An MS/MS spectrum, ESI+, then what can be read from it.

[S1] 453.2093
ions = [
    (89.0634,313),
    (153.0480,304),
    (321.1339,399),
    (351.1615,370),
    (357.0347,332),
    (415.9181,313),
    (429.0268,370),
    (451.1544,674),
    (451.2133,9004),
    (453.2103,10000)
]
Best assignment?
Best ion formula, uncertain: C24H31F2O6+. This scan alone may not settle the call. Retention time: 163 s.

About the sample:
Organism: Homo sapiens
Mass spectrometer: maXis
Study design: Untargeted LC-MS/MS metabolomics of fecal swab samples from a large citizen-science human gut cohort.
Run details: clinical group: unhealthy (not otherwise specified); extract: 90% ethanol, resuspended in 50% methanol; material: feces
Data set: AmericanGut3K dataset
Keywords: Fecal
